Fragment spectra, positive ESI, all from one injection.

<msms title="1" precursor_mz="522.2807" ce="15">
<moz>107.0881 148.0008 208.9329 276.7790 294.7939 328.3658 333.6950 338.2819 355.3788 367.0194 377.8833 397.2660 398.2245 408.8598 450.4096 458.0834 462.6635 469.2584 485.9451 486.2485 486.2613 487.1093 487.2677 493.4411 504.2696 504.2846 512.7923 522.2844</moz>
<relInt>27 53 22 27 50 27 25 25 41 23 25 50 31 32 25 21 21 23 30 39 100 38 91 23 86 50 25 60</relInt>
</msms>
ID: Ion formula probably C26H45NNaO6S+. This scan alone may not settle the call. Much of the strong signal is not assigned to this ion. Retention time: 14.4 min.

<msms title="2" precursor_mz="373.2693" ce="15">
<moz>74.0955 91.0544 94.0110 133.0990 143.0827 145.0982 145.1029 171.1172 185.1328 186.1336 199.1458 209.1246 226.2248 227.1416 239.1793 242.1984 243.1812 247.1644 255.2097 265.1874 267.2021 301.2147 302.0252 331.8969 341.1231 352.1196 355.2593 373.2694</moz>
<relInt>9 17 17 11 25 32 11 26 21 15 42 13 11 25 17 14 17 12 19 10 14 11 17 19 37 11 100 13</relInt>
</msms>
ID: Mass differences fit H2O to 355.2593. Low-mass fragments fit 74.0955 C4H12N+. No confident formula. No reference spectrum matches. Retention time: 15.1 min.

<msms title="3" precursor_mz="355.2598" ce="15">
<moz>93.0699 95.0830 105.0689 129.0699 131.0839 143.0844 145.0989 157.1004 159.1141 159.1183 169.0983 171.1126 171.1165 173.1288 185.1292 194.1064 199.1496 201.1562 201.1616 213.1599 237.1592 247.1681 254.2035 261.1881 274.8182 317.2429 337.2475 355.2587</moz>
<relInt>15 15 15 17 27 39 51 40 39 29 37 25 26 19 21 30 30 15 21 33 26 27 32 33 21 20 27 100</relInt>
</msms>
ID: Mass differences fit H2O to 337.2475. Tentative formulas, best first: C22H36NaO2+ 0.13. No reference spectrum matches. Retention time: 15.2 min.

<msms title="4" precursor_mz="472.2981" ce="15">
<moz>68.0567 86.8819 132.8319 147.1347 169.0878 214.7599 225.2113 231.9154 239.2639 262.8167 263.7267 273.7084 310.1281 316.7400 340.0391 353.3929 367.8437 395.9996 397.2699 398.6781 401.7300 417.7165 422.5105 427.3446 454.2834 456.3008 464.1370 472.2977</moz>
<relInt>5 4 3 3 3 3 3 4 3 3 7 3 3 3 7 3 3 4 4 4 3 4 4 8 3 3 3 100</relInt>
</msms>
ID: Ion formula probably C26H43NNaO5+. This ion alone may not settle the call. Retention time: 15.6 min.

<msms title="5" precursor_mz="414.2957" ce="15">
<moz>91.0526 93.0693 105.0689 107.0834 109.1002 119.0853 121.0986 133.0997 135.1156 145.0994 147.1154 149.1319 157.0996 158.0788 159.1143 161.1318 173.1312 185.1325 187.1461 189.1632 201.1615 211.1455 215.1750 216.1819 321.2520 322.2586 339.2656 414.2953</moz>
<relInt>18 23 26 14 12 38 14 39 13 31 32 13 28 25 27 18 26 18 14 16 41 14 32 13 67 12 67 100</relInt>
<label>"C7H7+" "C7H9+" "C8H9+" "C8H11+" "C8H13+" "C9H11+" "" "C10H13+" "C10H15+" "C11H13+" "C11H15+" "C11H17+" "C12H13+" "C7H12NO3+ (piece *C(C)CCC(=O)NCC(=O)O)" "C12H15+" "C12H17+" "C13H17+" "C14H17+" "C14H19+" "C14H21+" "C15H21+" "C16H19+" "" "" "" "" "C24H35O+ (loss of C2H5NO2)" "precursor"</label>
</msms>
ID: [M+H-2H2O]+ of C26H43NO5, probably Glycoursodeoxycholic acid, CC(CCC(=O)NCC(=O)O)C1CCC2C3C(O)CC4CC(O)CCC4(C)C3CCC12C. Class: Steroids and steroid derivatives. Retention time: 15.8 min.
Ranked candidates for C26H43NO5 [M+H-2H2O]+: 78% Glycoursodeoxycholic acid, CC(CCC(=O)NCC(=O)O)C1CCC2C3C(O)CC4CC(O)CCC4(C)C3CCC12C | 3% glycodeoxycholic acid, CC(CCC(=O)NCC(=O)O)C1CCC2C3CCC4CC(O)CCC4(C)C3CC(O)C12C | 3% Glycohyodeoxycholic acid, CC(CCC(=O)NCC(=O)O)C1CCC2C3CC(O)C4CC(O)CCC4(C)C3CCC12C | 16% other

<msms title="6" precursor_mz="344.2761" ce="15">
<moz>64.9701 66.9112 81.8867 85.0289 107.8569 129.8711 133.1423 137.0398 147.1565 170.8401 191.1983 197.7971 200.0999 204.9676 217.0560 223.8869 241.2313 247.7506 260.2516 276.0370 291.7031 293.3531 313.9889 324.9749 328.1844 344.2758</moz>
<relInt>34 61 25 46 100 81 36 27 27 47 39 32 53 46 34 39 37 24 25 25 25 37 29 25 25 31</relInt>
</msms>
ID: Low-mass fragments fit 133.1423 C5H17N4+, 85.0289 C4H5O2+. No confident formula. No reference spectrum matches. Retention time: 17.3 min.

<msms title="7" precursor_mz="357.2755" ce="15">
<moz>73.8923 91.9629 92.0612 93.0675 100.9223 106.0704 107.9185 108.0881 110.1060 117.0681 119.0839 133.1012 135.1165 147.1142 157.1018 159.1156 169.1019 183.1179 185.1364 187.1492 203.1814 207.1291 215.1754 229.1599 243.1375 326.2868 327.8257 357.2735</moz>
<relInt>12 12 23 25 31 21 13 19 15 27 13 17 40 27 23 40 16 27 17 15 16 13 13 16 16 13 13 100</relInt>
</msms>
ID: No confident formula. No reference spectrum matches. Retention time: 19.3 min.

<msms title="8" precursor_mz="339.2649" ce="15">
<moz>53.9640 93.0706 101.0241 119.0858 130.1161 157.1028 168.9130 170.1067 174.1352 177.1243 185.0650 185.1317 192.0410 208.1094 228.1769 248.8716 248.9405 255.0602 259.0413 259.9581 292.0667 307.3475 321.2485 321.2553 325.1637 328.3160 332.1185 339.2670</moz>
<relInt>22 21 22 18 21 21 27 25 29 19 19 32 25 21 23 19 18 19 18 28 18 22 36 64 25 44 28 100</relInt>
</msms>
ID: Mass differences fit H2O to 321.2553. Low-mass fragments fit 93.0706 C7H9+. No confident formula. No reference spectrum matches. Retention time: 19.4 min.

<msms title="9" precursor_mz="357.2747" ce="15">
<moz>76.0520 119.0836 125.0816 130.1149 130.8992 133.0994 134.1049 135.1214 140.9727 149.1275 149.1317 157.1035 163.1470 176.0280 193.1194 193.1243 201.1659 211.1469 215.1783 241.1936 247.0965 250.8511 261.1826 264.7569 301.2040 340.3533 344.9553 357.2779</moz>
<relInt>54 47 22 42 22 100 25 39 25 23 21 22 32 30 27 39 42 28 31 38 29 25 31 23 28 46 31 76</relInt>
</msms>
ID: The ion is C24H37O2+. May be an in-source fragment. Much of the strong signal is not assigned to this ion. Retention time: 19.7 min.

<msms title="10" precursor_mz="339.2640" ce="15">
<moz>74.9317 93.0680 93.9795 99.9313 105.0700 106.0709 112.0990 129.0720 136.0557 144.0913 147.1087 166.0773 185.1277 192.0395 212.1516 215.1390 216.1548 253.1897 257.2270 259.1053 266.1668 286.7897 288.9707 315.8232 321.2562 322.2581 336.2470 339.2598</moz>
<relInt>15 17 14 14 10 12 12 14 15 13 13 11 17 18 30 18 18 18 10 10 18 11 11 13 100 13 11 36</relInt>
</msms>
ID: Tentative formulas, best first: C19H35N2O3+ 0.75. If right, neutral C19H34N2O3, [M+H]+. If C19H35N2O3+: assigned ions: 321.2562 C19H33N2O2+, 253.1897 C14H25N2O2+, 215.1390 C10H19N2O3+, 185.1277 C9H17N2O2+, 105.0700 C8H9+, 93.0680 C7H9+. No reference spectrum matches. Retention time: 19.7 min.

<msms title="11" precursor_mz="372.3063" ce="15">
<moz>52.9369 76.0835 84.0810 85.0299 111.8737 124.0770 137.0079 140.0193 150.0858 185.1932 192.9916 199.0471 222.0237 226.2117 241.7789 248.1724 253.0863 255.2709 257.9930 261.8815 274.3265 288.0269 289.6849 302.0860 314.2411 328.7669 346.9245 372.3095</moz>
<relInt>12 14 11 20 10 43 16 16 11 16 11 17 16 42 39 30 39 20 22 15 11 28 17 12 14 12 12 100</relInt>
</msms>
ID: Mass differences fit H3PO4 to 274.3265. Low-mass fragments fit 124.0770 C7H10NO+, 85.0299 C4H5O2+, 84.0810 C5H10N+. No confident formula. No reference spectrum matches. Retention time: 19.9 min.

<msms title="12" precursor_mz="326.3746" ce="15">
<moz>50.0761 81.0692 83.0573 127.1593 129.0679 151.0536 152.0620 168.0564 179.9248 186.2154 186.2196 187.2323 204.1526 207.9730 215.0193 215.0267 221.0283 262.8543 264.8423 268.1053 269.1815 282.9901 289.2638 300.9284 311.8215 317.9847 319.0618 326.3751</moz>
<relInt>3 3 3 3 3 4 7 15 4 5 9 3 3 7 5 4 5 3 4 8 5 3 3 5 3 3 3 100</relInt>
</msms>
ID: Ion formula probably C22H48N+. The call may need more than this one scan. Retention time: 21.0 min.

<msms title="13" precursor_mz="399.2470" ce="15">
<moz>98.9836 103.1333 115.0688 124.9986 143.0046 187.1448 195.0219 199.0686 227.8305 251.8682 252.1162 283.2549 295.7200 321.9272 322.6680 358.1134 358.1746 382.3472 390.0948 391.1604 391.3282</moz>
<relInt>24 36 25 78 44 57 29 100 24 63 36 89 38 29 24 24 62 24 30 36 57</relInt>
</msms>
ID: Ion formula probably C18H40O7P+. Much of the strong signal is not assigned to this ion. Retention time: 21.4 min.

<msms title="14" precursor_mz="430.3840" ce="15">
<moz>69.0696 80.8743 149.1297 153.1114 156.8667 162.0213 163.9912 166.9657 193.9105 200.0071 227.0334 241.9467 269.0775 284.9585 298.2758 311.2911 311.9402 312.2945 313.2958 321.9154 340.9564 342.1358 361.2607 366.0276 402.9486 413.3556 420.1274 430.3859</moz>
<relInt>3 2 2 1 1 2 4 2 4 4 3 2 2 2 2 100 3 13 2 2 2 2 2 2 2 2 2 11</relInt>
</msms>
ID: Tentative formulas, best first: C25H52NO4+ 0.19. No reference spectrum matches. Retention time: 21.4 min.

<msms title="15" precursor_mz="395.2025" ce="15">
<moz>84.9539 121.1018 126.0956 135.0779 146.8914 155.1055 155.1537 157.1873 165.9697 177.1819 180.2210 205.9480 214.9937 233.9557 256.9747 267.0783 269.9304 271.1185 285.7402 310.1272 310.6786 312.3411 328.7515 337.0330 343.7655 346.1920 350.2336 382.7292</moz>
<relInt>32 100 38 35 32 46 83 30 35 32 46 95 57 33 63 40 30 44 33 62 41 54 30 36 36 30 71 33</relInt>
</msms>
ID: Low-mass fragments fit 155.1537 C9H19N2+, 121.1018 C9H13+. No confident formula. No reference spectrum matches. Retention time: 21.5 min.

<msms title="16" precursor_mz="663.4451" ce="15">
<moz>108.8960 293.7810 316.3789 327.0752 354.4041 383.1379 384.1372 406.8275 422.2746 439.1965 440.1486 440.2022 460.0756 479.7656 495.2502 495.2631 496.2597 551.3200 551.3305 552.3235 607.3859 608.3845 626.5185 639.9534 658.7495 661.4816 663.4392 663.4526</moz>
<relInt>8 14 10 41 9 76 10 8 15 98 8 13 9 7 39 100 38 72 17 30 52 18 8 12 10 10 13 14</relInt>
<label>"" "" "" "" "" "C22H24O4P+" "" "" "" "C26H32O4P+" "" "" "" "" "" "C30H40O4P+" "" "C34H48O4P+" "C34H48O4P+" "" "C38H56O4P+ (loss of C4H8)" "" "" "" "" "" "" "precursor"</label>
</msms>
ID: [M+H]+ of C42H63O4P, probably Tris(2,4-di-tert-butylphenyl)phosphate, CC(C)(C)c1ccc(OP(=O)(Oc2ccc(C(C)(C)C)cc2C(C)(C)C)Oc2ccc(C(C)(C)C)cc2C(C)(C)C)c(C(C)(C)C)c1. Class: Organic phosphoric acids and derivatives. Retention time: 21.6 min.
Ranked candidates for C42H63O4P [M+H]+: 78% Tris(2,4-di-tert-butylphenyl)phosphate, CC(C)(C)c1ccc(OP(=O)(Oc2ccc(C(C)(C)C)cc2C(C)(C)C)Oc2ccc(C(C)(C)C)cc2C(C)(C)C)c(C(C)(C)C)c1 | 22% other

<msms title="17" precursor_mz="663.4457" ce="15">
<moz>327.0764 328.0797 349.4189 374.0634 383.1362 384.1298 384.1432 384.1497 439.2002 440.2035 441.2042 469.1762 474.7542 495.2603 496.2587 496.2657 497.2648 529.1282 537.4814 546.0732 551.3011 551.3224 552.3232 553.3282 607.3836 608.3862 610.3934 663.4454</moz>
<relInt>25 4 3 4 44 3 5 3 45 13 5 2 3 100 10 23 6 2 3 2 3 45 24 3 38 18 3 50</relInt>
<label>"" "" "" "" "C22H24O4P+" "" "" "" "C26H32O4P+" "" "" "" "" "C30H40O4P+" "" "" "" "" "" "" "" "C34H48O4P+" "" "" "C38H56O4P+ (loss of C4H8)" "" "" "precursor"</label>
</msms>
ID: [M+H]+ of C42H63O4P, probably Tris(2,4-di-tert-butylphenyl)phosphate, CC(C)(C)c1ccc(OP(=O)(Oc2ccc(C(C)(C)C)cc2C(C)(C)C)Oc2ccc(C(C)(C)C)cc2C(C)(C)C)c(C(C)(C)C)c1. Retention time: 22.3 min.
Ranked candidates for C42H63O4P [M+H]+: 81% Tris(2,4-di-tert-butylphenyl)phosphate, CC(C)(C)c1ccc(OP(=O)(Oc2ccc(C(C)(C)C)cc2C(C)(C)C)Oc2ccc(C(C)(C)C)cc2C(C)(C)C)c(C(C)(C)C)c1 | 19% other

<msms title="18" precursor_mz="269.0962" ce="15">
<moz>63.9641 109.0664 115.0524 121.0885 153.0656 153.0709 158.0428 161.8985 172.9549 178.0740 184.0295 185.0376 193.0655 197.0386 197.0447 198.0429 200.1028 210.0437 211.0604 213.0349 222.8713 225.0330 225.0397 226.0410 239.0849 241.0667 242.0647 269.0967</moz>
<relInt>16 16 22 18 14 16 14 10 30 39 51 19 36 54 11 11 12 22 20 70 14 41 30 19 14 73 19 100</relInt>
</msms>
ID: [M+H]+ of C17H16OS; best candidate, uncertain: 2,4-Diethyl-thioxanthen-9-one, CCc1cc(CC)c2sc3ccccc3c(=O)c2c1. Much of the strong signal is not assigned to this ion. Retention time: 23.0 min.

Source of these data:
Instrument: Waters SYNAPT G2-S
